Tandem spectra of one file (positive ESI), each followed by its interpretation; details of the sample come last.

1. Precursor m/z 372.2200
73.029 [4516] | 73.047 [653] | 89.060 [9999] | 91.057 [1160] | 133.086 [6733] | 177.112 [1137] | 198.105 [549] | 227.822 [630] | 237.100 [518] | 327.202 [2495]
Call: Formula candidates: C19H34NO4S+ (58% of fragment height). If right, neutral C19H33NO4S, [M+H]+. Assuming C19H34NO4S+: peaks explained: 91.057 C4H11S+, 73.029 C3H5O2+. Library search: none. tR 0.2 min.

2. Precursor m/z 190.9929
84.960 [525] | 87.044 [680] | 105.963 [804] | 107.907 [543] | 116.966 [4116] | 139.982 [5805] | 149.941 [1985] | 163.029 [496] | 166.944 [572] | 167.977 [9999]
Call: Likely inorganic or metal-containing ion. tR 0.2 min.

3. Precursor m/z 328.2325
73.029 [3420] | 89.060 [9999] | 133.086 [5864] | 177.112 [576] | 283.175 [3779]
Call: Tentatively CCOCCOCCOCCOCCOCCOCCO (C14H30O7, [M+NH4]+). tR 0.2 min.
Peaks:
283.175 = C12H27O7+ loss of C2H7N
177.112 = C8H17O4+
133.086 = C6H13O3+
89.060 = C4H9O2+
73.029 = C3H5O2+
Candidates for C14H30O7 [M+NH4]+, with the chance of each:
CCOCCOCCOCCOCCOCCOCCO: 0.61
none of these: 0.39

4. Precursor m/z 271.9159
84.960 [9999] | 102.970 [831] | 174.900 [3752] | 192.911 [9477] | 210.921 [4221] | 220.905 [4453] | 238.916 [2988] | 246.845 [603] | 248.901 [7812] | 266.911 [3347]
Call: Likely inorganic or metal-containing ion. tR 0.2 min.

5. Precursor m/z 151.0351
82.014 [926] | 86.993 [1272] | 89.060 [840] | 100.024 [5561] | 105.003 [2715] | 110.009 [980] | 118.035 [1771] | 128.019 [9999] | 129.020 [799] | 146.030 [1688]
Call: Reads as magnesium adduct ion (MgC5H7N2O2+). tR 0.2 min.

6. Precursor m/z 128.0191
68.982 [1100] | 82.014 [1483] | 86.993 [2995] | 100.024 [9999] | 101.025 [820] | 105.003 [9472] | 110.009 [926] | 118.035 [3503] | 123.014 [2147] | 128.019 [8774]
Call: Reads as magnesium adduct ion (MgC3H6NO3+). tR 0.2 min.

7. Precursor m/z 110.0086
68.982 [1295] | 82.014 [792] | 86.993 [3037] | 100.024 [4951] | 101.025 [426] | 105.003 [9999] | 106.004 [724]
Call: Reads as magnesium adduct ion (MgC3H4NO2+). tR 0.2 min.

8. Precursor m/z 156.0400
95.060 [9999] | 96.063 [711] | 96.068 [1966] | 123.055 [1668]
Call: No formula scored well. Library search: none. tR 0.2 min.

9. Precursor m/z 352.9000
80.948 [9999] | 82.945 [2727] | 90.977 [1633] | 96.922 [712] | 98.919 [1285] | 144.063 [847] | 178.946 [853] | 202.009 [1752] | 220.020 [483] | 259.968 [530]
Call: Likely inorganic or metal-containing ion. tR 0.3 min.

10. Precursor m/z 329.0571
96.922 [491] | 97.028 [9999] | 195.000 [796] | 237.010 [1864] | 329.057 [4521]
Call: Fragments with one fitting formula: 97.028 C5H5O2+. Formula candidates: C17H14O5P+ (73% of fragment height); C18H14ClO4+ (69% of fragment height). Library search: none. tR 0.3 min.

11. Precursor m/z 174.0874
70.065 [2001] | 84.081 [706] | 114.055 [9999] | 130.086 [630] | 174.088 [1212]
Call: Tentatively 2-oxoarginine, N=C(N)NCCCC(=O)C(=O)O (C6H11N3O3, [M+H]+). tR 0.3 min.
Peaks:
174.088 = C6H12N3O3+ precursor
114.055 = C5H8NO2+ loss of CH4N2O
84.081 = C5H10N+ loss of CH2N2O3
70.065 = C4H8N+
Candidates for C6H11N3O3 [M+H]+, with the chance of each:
2-oxoarginine, N=C(N)NCCCC(=O)C(=O)O: 0.68
none of these: 0.32

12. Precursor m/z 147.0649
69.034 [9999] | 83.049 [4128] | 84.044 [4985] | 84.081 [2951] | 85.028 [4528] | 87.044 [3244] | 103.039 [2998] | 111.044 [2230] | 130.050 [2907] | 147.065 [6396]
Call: Mass differences fit 2 H2O to 111.044, C2H4O2 to 87.044, CH2O2 + H2O to 83.049. Fragments with one fitting formula: 103.039 C4H7O3+, 87.044 C4H7O2+, 85.028 C4H5O2+, 84.081 C5H10N+, 84.044 C4H6NO+, 83.049 C5H7O+, 69.034 C4H5O+. No formula scored well. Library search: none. tR 0.3 min.

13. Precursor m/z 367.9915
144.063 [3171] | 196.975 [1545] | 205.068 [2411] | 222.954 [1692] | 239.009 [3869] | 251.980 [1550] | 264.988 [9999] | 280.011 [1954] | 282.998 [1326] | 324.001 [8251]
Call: Likely metal adduct ion. tR 0.3 min.

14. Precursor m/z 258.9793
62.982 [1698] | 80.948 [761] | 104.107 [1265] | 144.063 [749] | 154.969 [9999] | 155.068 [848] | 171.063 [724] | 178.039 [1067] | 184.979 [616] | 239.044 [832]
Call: Likely inorganic or metal-containing ion. tR 0.3 min.

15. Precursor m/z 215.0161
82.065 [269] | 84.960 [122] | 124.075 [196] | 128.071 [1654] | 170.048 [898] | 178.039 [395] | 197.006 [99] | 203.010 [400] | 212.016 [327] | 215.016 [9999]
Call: Ion formula C6H8NaO7+; adduct and structure open. This ion alone may not settle the call. tR 0.3 min.

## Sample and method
Source given for the study: environmental samples
Instrument: Q Exactive
Preparation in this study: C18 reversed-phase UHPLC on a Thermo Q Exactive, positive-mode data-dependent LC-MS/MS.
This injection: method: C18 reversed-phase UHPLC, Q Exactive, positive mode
Project: EMP 500 Metabolomics
Keywords: EMP500, Earth Microbiome Project, Metabolomics
